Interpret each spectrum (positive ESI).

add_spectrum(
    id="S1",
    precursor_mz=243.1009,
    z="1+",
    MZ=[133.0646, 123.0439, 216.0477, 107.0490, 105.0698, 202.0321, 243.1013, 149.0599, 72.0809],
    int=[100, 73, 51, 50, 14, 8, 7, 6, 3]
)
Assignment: Likely Equol, Oc1ccc(C2COc3cc(O)ccc3C2)cc1 (C15H14O3, [M+H]+). Likely class: Isoflavonoids. Estimated probability 0.88. RT = 253 s.
Peak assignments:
  105.0698: C8H9+ (C7H6O3 lost)
  107.0490: C7H7O+ hydroxybenzyl
  123.0439: C7H7O2+ (C8H8O lost)
  133.0646: C9H9O+ (C6H6O2 lost)
  149.0599: C9H9O2+ from *C1COc2cc(O)ccc2C1
  243.1013: precursor
Structure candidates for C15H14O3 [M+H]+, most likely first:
  Equol, Oc1ccc(C2COc3cc(O)ccc3C2)cc1, p=0.88
  other, p=0.12

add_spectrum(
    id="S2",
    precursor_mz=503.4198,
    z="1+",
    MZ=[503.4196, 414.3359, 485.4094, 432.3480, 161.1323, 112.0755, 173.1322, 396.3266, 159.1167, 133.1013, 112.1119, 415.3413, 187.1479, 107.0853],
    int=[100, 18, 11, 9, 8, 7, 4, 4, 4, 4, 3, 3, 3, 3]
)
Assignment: [M+H]+ of C31H54N2O3; a weak lead is CC(CCC(=O)NCCCN1CCCC1)C1CCC2C3C(O)CC4CC(O)CCC4(C)C3CCC12C or something close to it. Likely class: Steroids and steroid derivatives. Estimated probability 0.52. RT = 284 s.
Peak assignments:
  107.0853: C8H11+
  112.0755: C6H10NO+
  112.1119: C7H14N+
  133.1013: C10H13+
  159.1167: C12H15+
  161.1323: C12H17+
  173.1322: C13H17+
  187.1479: C14H19+
  414.3359: C27H44NO2+ (C4H11NO lost)
  432.3480: C27H46NO3+ (C4H9N lost)
  485.4094: C31H53N2O2+ (H2O lost)
  503.4196: precursor
Structure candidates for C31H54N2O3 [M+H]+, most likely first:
  CC(CCC(=O)NCCCN1CCCC1)C1CCC2C3C(O)CC4CC(O)CCC4(C)C3CCC12C, p=0.10
  CC(CCC(=O)NCCCN1CCCC1)C1CCC2C3CCC4CC(O)CCC4(C)C3CC(O)C12C (in silico), p=0.03
  other, p=0.87

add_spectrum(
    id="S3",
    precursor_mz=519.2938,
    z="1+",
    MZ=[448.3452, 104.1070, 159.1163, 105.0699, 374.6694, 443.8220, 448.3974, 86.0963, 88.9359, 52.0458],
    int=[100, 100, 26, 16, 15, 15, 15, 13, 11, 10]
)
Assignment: Fragments with one fitting formula: 159.1163 C12H15+, 105.0699 C8H9+, 104.1070 C5H14NO+, 86.0963 C5H12N+. No formula scored well. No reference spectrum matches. RT = 230 s

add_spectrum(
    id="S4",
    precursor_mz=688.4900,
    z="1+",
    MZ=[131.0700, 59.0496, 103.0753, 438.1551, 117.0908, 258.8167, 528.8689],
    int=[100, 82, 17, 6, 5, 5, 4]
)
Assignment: Tentative formulas, best first: C37H71NO8P+ (79% of fragment height). Top candidate: [M+H]+ of C37H70NO8P. Assuming C37H71NO8P+: fragments: 131.0700 C6H11O3+, 117.0908 C6H13O2+, 103.0753 C5H11O2+, 59.0496 C3H7O+. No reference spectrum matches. RT = 334 s

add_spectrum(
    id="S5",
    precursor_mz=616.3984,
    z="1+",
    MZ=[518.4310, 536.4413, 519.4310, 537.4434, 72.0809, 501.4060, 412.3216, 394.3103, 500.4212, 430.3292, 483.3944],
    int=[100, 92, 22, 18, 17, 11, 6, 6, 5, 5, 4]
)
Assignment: Ion C31H58N3O7S+, likely [M+H]+ of C31H57N3O7S; structure open. Likely class: Steroids and steroid derivatives. Estimated probability 0.87. RT = 225 s.
Peak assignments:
  72.0809: C4H10N+
  394.3103: C19H44N3O3S+
  501.4060: C28H57N2O3S+ (C3HNO4 lost)
  518.4310: C31H56N3O3+ (H2O4S lost)
  536.4413: C31H58N3O4+ (SO3 lost)
Structure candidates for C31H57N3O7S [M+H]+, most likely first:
  CC(CCC(=O)NCCCCNCCCN)C1CCC2C3C(O)CC4CC(OS(=O)(=O)O)CCC4(C)C3CC(O)C12C (in silico), p=0.07
  CC(CCC(=O)NCCCNCCCCN)C1CCC2C3C(O)CC4CC(OS(=O)(=O)O)CCC4(C)C3CC(O)C12C (in silico), p=0.07
  other, p=0.86

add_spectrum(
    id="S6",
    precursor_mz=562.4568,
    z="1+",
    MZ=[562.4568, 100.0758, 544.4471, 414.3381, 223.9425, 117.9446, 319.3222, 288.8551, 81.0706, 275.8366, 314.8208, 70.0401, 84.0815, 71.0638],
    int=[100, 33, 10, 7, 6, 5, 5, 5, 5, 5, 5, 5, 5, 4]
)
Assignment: Likely N-acetyl-spermidine-CDCA, CC(=O)NCCCCNCCCNC(=O)CCC(C)C1CCC2C3C(O)CC4CC(O)CCC4(C)C3CCC12C or a close isomer (C33H59N3O4, [M+H]+). Estimated probability 0.71. RT = 275 s.
Peak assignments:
  81.0706: C6H9+
  84.0815: C5H10N+
  100.0758: C5H10NO+
  544.4471: C33H58N3O3+ (H2O lost)
  562.4568: precursor
Structure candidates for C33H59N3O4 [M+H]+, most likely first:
  CC(=O)NCCCCNCCCNC(=O)CCC(C)C1CCC2C3CCC4CC(O)CCC4(C)C3CC(O)C12C, p=0.13
  N-acetyl-spermidine-CDCA, CC(=O)NCCCCNCCCNC(=O)CCC(C)C1CCC2C3C(O)CC4CC(O)CCC4(C)C3CCC12C, p=0.07
  CC(=O)NCCCCNCCCNC(=O)CCC(C)C1CCC2C3CC(O)C4CC(O)CCC4(C)C3CCC12C, p=0.06
  other, p=0.74

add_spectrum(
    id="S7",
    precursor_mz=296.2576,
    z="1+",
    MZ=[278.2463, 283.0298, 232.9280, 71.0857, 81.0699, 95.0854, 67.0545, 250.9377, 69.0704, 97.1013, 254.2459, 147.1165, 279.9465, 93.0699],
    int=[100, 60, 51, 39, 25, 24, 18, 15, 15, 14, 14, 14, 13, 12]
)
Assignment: The ion is C18H34NO2+. RT = 405 s

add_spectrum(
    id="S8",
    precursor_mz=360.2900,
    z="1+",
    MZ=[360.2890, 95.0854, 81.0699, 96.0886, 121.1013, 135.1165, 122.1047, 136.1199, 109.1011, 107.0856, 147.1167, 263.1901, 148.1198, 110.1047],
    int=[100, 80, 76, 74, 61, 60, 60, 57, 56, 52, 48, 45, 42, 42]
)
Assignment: Fragments with one fitting formula: 147.1167 C11H15+, 135.1165 C10H15+, 121.1013 C9H13+, 109.1011 C8H13+, 107.0856 C8H11+, 95.0854 C7H11+, 81.0699 C6H9+. No formula scored well. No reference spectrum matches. RT = 322 s

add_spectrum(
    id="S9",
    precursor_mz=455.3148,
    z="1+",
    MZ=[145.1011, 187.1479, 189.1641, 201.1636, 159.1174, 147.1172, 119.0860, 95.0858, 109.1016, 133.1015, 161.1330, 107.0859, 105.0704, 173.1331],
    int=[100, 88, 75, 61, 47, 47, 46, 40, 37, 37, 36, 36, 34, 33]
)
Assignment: Fragments with one fitting formula: 161.1330 C12H17+, 147.1172 C11H15+, 145.1011 C11H13+, 133.1015 C10H13+, 119.0860 C9H11+, 109.1016 C8H13+, 107.0859 C8H11+, 105.0704 C8H9+, 95.0858 C7H11+. No formula scored well. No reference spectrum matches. RT = 203 s

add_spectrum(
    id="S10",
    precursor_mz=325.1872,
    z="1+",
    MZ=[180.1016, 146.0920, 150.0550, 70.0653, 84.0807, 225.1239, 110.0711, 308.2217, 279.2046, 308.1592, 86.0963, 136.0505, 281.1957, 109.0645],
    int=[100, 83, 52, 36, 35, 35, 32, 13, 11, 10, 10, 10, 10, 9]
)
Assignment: Tentative formulas, best first: C15H25N4O4+ (77% of fragment height). Top candidate: [M+H]+ of C15H24N4O4. Assuming C15H25N4O4+: main product ions: 308.1592 C15H22N3O4+, 281.1957 C14H25N4O2+, 225.1239 C11H17N2O3+, 180.1016 C10H14NO2+, 150.0550 C8H8NO2+, 146.0920 C5H12N3O2+, 136.0505 C6H6N3O+, 110.0711 C5H8N3+, 109.0645 C7H9O+, 86.0963 C5H12N+, 84.0807 C5H10N+, 70.0653 C4H8N+. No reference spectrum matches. RT = 153 s

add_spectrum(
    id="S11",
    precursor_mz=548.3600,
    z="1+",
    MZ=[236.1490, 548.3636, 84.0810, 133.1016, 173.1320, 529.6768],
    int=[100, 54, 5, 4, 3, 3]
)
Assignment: Fragments with one fitting formula: 84.0810 C5H10N+. Tentative formulas, best first: C28H54NO7S+ (91% of fragment height). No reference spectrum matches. RT = 237 s

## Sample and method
Source: Mus musculus
MS platform: Q Exactive
Preparation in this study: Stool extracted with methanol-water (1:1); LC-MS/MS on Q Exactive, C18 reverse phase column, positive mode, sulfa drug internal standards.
Time: post stress
Latitude and longitude as deposited: 42.06 N, 87.67 W
Material: stool
Sleep: ad libitum
Extract: methanol-water (1:1)
Treatment: BBS (control)
Strain: C57BL/6N
Method: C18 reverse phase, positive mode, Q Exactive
Title: ONR Primary - Stool
